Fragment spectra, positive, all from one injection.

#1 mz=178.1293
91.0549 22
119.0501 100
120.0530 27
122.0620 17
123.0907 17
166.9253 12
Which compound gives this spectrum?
Formula: undetermined. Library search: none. Eluted at 398 s.

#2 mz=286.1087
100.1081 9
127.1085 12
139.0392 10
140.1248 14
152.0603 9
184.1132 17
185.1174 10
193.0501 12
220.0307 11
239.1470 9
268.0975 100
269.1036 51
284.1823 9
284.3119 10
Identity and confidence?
Tentative composition C16H16NO4+. Eluted at 280 s.
Annotated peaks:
m/z 139.0392 C7H7O3+
m/z 193.0501 C10H9O4+ (loss of C6H7N)
m/z 268.0975 C16H14NO3+ (loss of H2O)
m/z 269.1036 C16H15NO3+•
Ranked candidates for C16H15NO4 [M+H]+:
Coumarin 343, O=C(O)c1cc2cc3c4c(c2oc1=O)CCCN4CCC3 (0.47)
none of these (0.53)

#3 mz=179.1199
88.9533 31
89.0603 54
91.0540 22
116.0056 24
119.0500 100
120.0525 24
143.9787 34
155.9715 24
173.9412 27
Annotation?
Formula: undetermined. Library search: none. Eluted at 107 s.

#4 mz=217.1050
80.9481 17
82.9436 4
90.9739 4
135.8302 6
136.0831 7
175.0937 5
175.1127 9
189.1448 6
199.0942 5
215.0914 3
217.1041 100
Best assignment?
Neutral losses: H2O to 199.0942, C2H2O to 175.0937. Formula: undetermined. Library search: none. Eluted at 579 s.

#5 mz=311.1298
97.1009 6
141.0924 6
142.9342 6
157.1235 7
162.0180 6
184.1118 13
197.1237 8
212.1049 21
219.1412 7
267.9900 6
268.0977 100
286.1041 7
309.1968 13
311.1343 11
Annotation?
By mass alone: 97.1009 C7H13+. Formula: undetermined. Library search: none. Eluted at 304 s.

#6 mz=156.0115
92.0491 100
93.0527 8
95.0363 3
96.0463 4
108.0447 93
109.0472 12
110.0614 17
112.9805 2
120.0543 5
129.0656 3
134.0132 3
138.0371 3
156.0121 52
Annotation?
[M+H-H2O]+ of C6H7NO3S, probably Sulfanilic acid, Nc1ccc(S(=O)(=O)O)cc1. Eluted at 182 s.
Annotated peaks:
m/z 92.0491 C6H6N+ (*c1ccc(N)cc1)
m/z 108.0447 C6H6NO+ (loss of OS)
m/z 156.0121 C6H6NO2S+ precursor
Ranked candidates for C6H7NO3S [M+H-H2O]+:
Sulfanilic acid, Nc1ccc(S(=O)(=O)O)cc1 (0.86)
none of these (0.14)

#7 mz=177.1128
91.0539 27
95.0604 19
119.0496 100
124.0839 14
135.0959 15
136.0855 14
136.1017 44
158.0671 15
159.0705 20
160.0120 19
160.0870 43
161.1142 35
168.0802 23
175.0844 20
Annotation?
Tentative composition C9H13N4+. The call may need more than this one scan. Eluted at 594 s.

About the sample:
Species named by the depositors: Homo sapiens
Mass spectrometer: maXis
Study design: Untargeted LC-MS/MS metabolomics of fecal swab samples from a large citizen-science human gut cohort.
Dataset: AmericanGut3K dataset
Tags: Fecal
